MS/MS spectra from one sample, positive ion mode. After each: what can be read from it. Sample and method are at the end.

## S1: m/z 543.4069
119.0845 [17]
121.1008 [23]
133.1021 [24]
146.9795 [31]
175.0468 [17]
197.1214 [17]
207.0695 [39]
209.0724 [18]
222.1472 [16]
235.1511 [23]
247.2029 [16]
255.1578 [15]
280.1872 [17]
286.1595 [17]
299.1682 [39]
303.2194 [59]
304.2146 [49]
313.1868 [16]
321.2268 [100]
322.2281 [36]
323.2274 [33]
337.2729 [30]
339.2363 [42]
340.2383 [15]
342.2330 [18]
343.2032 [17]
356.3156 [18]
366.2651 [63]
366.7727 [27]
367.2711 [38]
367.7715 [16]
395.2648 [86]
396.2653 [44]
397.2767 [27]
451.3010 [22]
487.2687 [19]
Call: By mass alone: 121.1008 C9H13+. RT 10.2 min.

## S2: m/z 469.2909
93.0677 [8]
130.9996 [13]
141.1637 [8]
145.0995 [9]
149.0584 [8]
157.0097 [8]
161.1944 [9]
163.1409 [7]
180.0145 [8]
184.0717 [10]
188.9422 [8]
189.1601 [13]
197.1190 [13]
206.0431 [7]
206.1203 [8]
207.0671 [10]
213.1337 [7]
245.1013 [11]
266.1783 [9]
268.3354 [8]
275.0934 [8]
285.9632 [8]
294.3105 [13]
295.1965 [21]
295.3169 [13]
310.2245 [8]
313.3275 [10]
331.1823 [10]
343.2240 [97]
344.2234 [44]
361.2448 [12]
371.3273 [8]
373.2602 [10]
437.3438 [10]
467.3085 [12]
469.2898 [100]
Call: Tentative composition C22H46O8P+. The call may need more than this one scan. RT 10.6 min.

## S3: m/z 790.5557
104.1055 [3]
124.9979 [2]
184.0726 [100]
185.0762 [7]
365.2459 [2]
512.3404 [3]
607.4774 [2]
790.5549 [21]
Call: C42H81NO10P+; most likely C42H80NO10P as [M+H]+. No structure assigned. Class: Glycerophospholipids. (p = 0.89). RT 12.2 min.
Peaks:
790.5549 C42H81NO10P+ (precursor)
184.0726 C5H15NO4P+

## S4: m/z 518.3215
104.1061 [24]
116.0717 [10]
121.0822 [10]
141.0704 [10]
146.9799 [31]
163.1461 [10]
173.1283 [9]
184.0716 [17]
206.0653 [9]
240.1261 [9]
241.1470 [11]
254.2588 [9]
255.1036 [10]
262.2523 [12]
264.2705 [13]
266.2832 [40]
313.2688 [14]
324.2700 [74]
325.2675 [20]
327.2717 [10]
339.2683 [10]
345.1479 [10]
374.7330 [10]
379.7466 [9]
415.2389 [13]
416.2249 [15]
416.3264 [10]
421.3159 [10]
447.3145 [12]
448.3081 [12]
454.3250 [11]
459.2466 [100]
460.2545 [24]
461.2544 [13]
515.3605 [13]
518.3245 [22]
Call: Tentative composition C24H50NNaO7P+. Class: Glycerophospholipids. (p = 0.59). RT 12.2 min.
Peaks:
518.3245 C24H50NNaO7P+ (precursor)
459.2466 C21H41NaO7P+ loss of C3H9N
454.3250 C22H49NO6P+ loss of C2HNaO
325.2675 C18H38NaO3+
324.2700 C23H34N+
266.2832 C18H36N+
262.2523 C18H32N+
146.9799 C2H5NaO4P+
141.0704 C11H9+
104.1061 C5H14NO+

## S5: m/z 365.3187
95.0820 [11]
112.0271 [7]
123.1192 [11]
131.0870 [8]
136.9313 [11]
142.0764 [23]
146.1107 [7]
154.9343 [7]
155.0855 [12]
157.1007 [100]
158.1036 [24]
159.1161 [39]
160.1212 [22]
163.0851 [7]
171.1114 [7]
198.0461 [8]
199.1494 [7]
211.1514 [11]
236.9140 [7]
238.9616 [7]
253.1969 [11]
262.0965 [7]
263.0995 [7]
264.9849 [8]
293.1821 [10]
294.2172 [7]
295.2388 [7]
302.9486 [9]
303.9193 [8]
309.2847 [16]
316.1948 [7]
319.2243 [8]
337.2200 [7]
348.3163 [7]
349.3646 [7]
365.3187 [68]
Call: Candidate ion formulas, none certain: C27H41+ 0.17; C22H41N2O2+ 0.08. By mass alone: 159.1161 C12H15+, 157.1007 C12H13+, 155.0855 C12H11+. RT 10.0 min.

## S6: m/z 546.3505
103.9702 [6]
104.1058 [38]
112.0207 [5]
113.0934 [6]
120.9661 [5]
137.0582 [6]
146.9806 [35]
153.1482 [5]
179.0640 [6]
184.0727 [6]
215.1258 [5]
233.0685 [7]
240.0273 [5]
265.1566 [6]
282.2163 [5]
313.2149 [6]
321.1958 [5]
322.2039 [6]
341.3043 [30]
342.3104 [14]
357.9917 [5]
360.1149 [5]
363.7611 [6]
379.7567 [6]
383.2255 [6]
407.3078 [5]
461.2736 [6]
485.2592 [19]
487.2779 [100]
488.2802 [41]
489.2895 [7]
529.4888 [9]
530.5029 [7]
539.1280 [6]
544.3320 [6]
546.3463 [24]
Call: Probably PC O-18:0, C26H54NO7P, as [M+Na]+. (p = 0.78). RT 11.7 min.
Peaks:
546.3463 C26H54NNaO7P+ (precursor)
489.2895 C23H47NaO7P+ loss of C3H7N
487.2779 C23H45NaO7P+ loss of C3H9N
341.3043 C21H41O3+
313.2149 C14H34O5P+
146.9806 C2H5NaO4P+
104.1058 C5H14NO+

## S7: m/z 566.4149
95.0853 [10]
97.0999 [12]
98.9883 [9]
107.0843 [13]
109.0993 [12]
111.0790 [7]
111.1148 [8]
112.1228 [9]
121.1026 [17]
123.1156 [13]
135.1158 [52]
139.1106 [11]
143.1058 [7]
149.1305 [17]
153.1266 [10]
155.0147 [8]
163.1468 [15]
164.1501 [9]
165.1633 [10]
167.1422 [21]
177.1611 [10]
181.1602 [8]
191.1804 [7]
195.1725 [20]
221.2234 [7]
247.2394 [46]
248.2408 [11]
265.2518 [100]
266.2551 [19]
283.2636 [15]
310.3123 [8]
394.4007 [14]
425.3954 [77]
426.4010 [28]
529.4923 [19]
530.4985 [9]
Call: Tentative composition C29H61NO7P+. Class: Glycerophospholipids. (p = 0.88). RT 11.7 min.
Peaks:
425.3954 C27H53O3+
394.4007 C26H52NO+
283.2636 C18H35O2+
265.2518 C18H33O+
247.2394 C18H31+
195.1725 C13H23O+
191.1804 C14H23+
167.1422 C11H19O+
165.1633 C12H21+
163.1468 C12H19+
153.1266 C10H17O+
149.1305 C11H17+
143.1058 C8H15O2+
139.1106 C9H15O+
135.1158 C10H15+
123.1156 C9H15+
111.0790 C7H11O+
109.0993 C8H13+
107.0843 C8H11+
97.0999 C7H13+
95.0853 C7H11+

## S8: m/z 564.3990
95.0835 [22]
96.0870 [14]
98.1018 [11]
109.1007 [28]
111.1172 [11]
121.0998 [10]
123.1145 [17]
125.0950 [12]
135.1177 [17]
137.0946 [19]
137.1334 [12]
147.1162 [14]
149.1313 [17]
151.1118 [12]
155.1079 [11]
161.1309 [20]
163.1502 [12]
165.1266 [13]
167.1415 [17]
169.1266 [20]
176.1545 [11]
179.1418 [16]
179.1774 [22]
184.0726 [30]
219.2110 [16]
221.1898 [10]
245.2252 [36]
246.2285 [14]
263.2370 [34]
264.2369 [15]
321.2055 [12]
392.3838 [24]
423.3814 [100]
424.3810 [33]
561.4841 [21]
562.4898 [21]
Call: Tentative composition C29H59NO7P+. (p = 0.56). RT 11.0 min.
Peaks:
423.3814 C27H51O3+
392.3838 C26H50NO+
263.2370 C18H31O+
245.2252 C18H29+
221.1898 C15H25O+
219.2110 C16H27+
184.0726 C5H15NO4P+
179.1774 C13H23+
179.1418 C12H19O+
167.1415 C11H19O+
165.1266 C11H17O+
161.1309 C12H17+
151.1118 C10H15O+
149.1313 C11H17+
147.1162 C11H15+
137.1334 C10H17+
137.0946 C9H13O+
135.1177 C10H15+
125.0950 C8H13O+
121.0998 C9H13+
111.1172 C8H15+
109.1007 C8H13+

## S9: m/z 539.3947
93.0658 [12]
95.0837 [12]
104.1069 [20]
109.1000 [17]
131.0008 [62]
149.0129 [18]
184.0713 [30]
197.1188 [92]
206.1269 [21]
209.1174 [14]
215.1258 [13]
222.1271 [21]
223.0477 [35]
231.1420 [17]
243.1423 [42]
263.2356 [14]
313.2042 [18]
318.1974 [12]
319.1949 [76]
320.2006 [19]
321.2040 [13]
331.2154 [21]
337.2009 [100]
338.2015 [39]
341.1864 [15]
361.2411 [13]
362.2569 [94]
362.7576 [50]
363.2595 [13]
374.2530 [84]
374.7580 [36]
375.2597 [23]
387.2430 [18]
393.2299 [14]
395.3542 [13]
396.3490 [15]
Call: By mass alone: 104.1069 C5H14NO+. Possible markers: 104.1069 (choline). RT 10.5 min.

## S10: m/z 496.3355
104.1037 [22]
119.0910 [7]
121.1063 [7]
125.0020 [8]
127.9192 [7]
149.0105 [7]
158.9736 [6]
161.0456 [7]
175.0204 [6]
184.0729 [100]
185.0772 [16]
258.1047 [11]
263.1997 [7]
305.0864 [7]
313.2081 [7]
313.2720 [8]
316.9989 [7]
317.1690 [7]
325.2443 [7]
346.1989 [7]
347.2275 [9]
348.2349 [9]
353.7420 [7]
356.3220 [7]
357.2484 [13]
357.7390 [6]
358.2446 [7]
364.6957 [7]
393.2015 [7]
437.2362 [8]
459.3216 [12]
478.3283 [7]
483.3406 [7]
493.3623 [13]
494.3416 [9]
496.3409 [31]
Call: Tentative composition C24H51NO7P+. (p = 0.58). RT 11.9 min.
Peaks:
496.3409 C24H51NO7P+ (precursor)
478.3283 C24H49NO6P+ loss of H2O
346.1989 C13H33NO7P+
317.1690 C12H30O7P+
313.2720 C19H37O3+
263.1997 C17H27O2+
184.0729 C5H15NO4P+

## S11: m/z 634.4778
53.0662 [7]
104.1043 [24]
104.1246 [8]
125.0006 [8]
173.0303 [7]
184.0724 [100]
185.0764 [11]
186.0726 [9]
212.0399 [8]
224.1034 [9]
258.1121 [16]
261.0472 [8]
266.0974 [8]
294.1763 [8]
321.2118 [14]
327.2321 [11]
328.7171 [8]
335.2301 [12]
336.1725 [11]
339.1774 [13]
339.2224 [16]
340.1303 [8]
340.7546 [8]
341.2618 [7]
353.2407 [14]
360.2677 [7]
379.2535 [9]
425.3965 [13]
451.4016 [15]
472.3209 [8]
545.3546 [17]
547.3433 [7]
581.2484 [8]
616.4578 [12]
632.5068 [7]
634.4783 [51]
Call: Probably PC O-26:1, C34H68NO7P, as [M+H]+. (p = 0.76). RT 12.0 min.
Peaks:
634.4783 C34H69NO7P+ (precursor)
425.3965 C27H53O3+
360.2677 C19H39NO3P+
353.2407 C17H38O5P+
327.2321 C22H31O2+
224.1034 C8H19NO4P+
184.0724 C5H15NO4P+
125.0006 C2H6O4P+

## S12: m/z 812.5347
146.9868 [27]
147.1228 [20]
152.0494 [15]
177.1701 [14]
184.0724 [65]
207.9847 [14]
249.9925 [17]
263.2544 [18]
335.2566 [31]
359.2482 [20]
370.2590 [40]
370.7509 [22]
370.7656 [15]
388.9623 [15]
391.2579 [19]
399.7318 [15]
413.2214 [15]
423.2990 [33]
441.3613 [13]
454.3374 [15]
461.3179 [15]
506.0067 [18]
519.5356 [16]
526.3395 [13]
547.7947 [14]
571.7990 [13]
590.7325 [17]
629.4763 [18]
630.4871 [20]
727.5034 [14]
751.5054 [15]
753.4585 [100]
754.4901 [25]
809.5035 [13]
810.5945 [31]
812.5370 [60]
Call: Probably PC 34:2;O2, C42H80NO10P, as [M+Na]+. Another ion of the same compound would help confirm this. (p = 0.82). RT 12.2 min.
Peaks:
812.5370 C42H80NNaO10P+ (precursor)
754.4901 C39H74NNaO9P+ loss of C3H6O
753.4585 C39H71NaO10P+ loss of C3H9N
152.0494 C11H6N+

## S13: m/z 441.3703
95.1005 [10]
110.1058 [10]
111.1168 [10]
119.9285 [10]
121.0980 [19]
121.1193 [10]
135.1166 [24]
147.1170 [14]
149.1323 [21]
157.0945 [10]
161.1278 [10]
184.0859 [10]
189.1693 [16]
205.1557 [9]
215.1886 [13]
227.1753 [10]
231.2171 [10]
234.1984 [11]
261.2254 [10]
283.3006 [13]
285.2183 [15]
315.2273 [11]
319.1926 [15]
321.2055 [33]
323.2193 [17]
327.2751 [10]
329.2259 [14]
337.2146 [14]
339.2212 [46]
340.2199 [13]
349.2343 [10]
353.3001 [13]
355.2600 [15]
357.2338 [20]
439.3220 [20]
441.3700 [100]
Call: By mass alone: 149.1323 C11H17+, 147.1170 C11H15+, 135.1166 C10H15+, 111.1168 C8H15+. RT 11.7 min.

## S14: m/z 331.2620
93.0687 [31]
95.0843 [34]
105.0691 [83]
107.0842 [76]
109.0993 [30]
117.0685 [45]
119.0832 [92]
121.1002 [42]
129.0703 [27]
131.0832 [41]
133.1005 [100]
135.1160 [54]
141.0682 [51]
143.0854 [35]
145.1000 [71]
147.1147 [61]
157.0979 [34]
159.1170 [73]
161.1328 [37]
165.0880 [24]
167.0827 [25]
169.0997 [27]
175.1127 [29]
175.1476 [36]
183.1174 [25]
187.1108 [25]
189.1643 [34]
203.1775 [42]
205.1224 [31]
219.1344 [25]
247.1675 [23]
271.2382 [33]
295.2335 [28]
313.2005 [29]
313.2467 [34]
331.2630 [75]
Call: Losses from the precursor: C2H4O2 to 271.2382. By mass alone: 161.1328 C12H17+, 159.1170 C12H15+, 143.0854 C11H11+, 133.1005 C10H13+, 129.0703 C10H9+. RT 11.3 min.

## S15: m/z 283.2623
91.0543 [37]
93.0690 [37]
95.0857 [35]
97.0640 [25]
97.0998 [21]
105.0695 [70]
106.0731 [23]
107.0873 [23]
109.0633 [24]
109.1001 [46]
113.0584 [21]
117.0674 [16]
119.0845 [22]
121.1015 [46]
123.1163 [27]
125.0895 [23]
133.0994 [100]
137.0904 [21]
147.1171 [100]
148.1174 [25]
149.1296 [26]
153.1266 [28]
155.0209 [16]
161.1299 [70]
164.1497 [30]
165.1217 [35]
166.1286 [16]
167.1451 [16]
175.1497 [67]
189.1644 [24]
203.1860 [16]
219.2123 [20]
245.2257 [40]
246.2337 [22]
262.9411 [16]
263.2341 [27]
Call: Tentative composition C18H35O2+. (p = 0.54). RT 10.9 min.
Peaks:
153.1266 C10H17O+
147.1171 C11H15+
133.0994 C10H13+
123.1163 C9H15+
121.1015 C9H13+
119.0845 C9H11+
113.0584 C6H9O2+
109.1001 C8H13+
109.0633 C7H9O+
105.0695 C8H9+
97.0998 C7H13+
97.0640 C6H9O+
95.0857 C7H11+
93.0690 C7H9+
91.0543 C7H7+

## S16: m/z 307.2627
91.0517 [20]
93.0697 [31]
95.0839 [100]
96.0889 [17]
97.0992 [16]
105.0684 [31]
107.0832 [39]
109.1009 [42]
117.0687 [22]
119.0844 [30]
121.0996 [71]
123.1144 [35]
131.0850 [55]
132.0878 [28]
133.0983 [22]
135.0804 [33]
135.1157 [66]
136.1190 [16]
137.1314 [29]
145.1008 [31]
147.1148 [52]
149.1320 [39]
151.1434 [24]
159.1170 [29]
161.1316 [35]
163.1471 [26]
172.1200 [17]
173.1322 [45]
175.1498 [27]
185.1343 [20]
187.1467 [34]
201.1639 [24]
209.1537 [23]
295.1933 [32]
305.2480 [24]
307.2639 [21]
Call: A weak lead: FA 20:3, C20H34O2, [M+H]+. (p = 0.56). RT 11.3 min.
Peaks:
307.2639 C20H35O2+ (precursor)
209.1537 C13H21O2+ loss of C7H14
163.1471 C12H19+
161.1316 C12H17+
159.1170 C12H15+
149.1320 C11H17+
147.1148 C11H15+
145.1008 C11H13+
137.1314 C10H17+
135.1157 C10H15+
135.0804 C9H11O+
131.0850 C10H11+
121.0996 C9H13+
119.0844 C9H11+
117.0687 C9H9+
109.1009 C8H13+
105.0684 C8H9+
95.0839 C7H11+
93.0697 C7H9+

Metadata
Sample origin: Mus musculus
MS platform: maXis
Preparation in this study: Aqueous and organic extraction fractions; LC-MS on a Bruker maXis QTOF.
Extract: aqueous
Data set: Mouse dataset
